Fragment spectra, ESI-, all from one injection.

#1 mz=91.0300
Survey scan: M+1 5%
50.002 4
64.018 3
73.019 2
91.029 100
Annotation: Composition C5H3N2-; not identified further. This scan alone may not settle the call. Retention time: 376 s. Energy setting: 30.
Structure candidates for C5H4N2 [M-H]-, most likely first: Pyrrole-2-carbonitrile, N#Cc1ccc[nH]1, p=20%; 1H-pyrrole-3-carbonitrile, N#Cc1cc[nH]c1, p=10%; none of these, p=70%

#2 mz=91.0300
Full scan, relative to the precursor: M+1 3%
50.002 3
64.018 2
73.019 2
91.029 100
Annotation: Ion C5H3N2-, likely [M-H]- of C5H4N2; structure open. This scan alone may not settle the call. Retention time: 382 s. Energy setting: 30.
Structure candidates for C5H4N2 [M-H]-, most likely first: Pyrrole-2-carbonitrile, N#Cc1ccc[nH]1, p=21%; 1H-pyrrole-3-carbonitrile, N#Cc1cc[nH]c1, p=9%; none of these, p=70%

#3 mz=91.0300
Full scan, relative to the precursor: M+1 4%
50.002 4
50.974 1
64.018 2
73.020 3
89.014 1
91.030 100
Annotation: Composition C5H3N2-; not identified further. This scan alone may not settle the call. Retention time: 393 s. Energy setting: 30.

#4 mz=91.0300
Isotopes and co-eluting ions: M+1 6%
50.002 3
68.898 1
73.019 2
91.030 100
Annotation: Composition C5H3N2-; not identified further. This scan alone may not settle the call. Retention time: 399 s. Energy setting: 30.

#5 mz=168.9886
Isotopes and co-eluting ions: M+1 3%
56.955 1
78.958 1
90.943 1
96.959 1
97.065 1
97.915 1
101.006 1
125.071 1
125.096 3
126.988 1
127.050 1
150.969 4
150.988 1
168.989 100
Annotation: Reads as inorganic or metal-containing ion. This scan alone may not settle the call. Retention time: 403 s. Energy setting: 30.

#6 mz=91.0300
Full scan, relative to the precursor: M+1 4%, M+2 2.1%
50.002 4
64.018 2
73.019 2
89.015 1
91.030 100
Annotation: Fragment formulas: 64.018 C4H2N-, 50.002 C3N-. Best ion formula, uncertain: C5H3N2-. Retention time: 404 s. Energy setting: 30.
Structure candidates for C5H4N2 [M-H]-, most likely first: Pyrrole-2-carbonitrile, N#Cc1ccc[nH]1, p=26%; pent-2-enedinitrile, N#CC=CCC#N, p=6%; 1H-pyrrole-3-carbonitrile, N#Cc1cc[nH]c1, p=5%; none of these, p=63%

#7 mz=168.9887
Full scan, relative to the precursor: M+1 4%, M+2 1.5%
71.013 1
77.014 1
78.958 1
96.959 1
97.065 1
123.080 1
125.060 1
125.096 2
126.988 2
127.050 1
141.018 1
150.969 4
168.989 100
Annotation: Reads as inorganic or metal-containing ion. This scan alone may not settle the call. Retention time: 409 s. Energy setting: 30.

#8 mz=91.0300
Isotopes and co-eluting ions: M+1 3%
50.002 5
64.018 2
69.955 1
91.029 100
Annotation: Ion C5H3N2-, likely [M-H]- of C5H4N2; structure open. This scan alone may not settle the call. Retention time: 412 s. Energy setting: 30.
Structure candidates for C5H4N2 [M-H]-, most likely first: Pyrrole-2-carbonitrile, N#Cc1ccc[nH]1, p=21%; 1H-pyrrole-3-carbonitrile, N#Cc1cc[nH]c1, p=9%; none of these, p=70%

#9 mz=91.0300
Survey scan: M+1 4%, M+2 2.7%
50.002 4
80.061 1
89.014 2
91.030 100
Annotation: Ion C5H3N2-, likely [M-H]- of C5H4N2; structure open. This scan alone may not settle the call. Retention time: 423 s. Energy setting: 30.
Structure candidates for C5H4N2 [M-H]-, most likely first: Pyrrole-2-carbonitrile, N#Cc1ccc[nH]1, p=21%; 1H-pyrrole-3-carbonitrile, N#Cc1cc[nH]c1, p=9%; none of these, p=70%

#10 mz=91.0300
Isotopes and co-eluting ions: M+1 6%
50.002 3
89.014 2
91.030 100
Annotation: Ion C5H3N2-, likely [M-H]- of C5H4N2; structure open. Retention time: 434 s. Energy setting: 30.
Structure candidates for C5H4N2 [M-H]-, most likely first: Pyrrole-2-carbonitrile, N#Cc1ccc[nH]1, p=23%; 1H-pyrrole-3-carbonitrile, N#Cc1cc[nH]c1, p=8%; none of these, p=69%

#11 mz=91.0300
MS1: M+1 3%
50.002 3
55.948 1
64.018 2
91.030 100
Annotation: Ion C5H3N2-, likely [M-H]- of C5H4N2; structure open. This scan alone may not settle the call. Retention time: 446 s. Energy setting: 30.
Structure candidates for C5H4N2 [M-H]-, most likely first: Pyrrole-2-carbonitrile, N#Cc1ccc[nH]1, p=31%; 1H-pyrrole-3-carbonitrile, N#Cc1cc[nH]c1, p=5%; pent-2-enedinitrile, N#CC=CCC#N, p=3%; none of these, p=61%

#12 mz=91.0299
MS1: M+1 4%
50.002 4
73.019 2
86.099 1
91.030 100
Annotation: Ion C5H3N2-, likely [M-H]- of C5H4N2; structure open. This scan alone may not settle the call. Retention time: 451 s. Energy setting: 30.
Structure candidates for C5H4N2 [M-H]-, most likely first: Pyrrole-2-carbonitrile, N#Cc1ccc[nH]1, p=31%; 1H-pyrrole-3-carbonitrile, N#Cc1cc[nH]c1, p=5%; pent-2-enedinitrile, N#CC=CCC#N, p=3%; none of these, p=61%

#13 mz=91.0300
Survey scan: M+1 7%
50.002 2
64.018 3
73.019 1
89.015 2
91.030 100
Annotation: Ion C5H3N2-, likely [M-H]- of C5H4N2; structure open. This scan alone may not settle the call. Retention time: 457 s. Energy setting: 30.
Structure candidates for C5H4N2 [M-H]-, most likely first: Pyrrole-2-carbonitrile, N#Cc1ccc[nH]1, p=31%; 1H-pyrrole-3-carbonitrile, N#Cc1cc[nH]c1, p=5%; pent-2-enedinitrile, N#CC=CCC#N, p=3%; none of these, p=61%

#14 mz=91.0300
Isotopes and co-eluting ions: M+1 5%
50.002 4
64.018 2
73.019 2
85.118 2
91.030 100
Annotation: Ion C5H3N2-, likely [M-H]- of C5H4N2; structure open. This scan alone may not settle the call. Retention time: 462 s. Energy setting: 30.
Structure candidates for C5H4N2 [M-H]-, most likely first: Pyrrole-2-carbonitrile, N#Cc1ccc[nH]1, p=34%; 1H-pyrrole-3-carbonitrile, N#Cc1cc[nH]c1, p=7%; pent-2-enedinitrile, N#CC=CCC#N, p=3%; none of these, p=56%

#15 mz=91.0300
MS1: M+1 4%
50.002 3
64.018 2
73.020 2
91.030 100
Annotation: Ion C5H3N2-, likely [M-H]- of C5H4N2; structure open. This scan alone may not settle the call. Retention time: 469 s. Energy setting: 30.
Structure candidates for C5H4N2 [M-H]-, most likely first: Pyrrole-2-carbonitrile, N#Cc1ccc[nH]1, p=31%; 1H-pyrrole-3-carbonitrile, N#Cc1cc[nH]c1, p=5%; pent-2-enedinitrile, N#CC=CCC#N, p=3%; none of these, p=61%

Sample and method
Organism: Homo sapiens
Mass spectrometer: Thermo Q Exactive Plus Orbitrap
Preparation in this study: Cells quenched on dry ice with acidified ACN/MeOH/water plus 15N5-ADP; HILIC amide column, Q Exactive Plus, negative mode, full MS 60-900 m/z with data-dependent MS2.
Genotype: doxycycline-inducible NRF2 knockdown (shNRF2)
Method: HILIC amide, negative mode, 1,2-13C-glucose labelling
Material: cultured cells
Strain: A549
Run details: chromatography: HILIC; XBridge BEH Amide (100 x 2.1mm,2.5um)
Title: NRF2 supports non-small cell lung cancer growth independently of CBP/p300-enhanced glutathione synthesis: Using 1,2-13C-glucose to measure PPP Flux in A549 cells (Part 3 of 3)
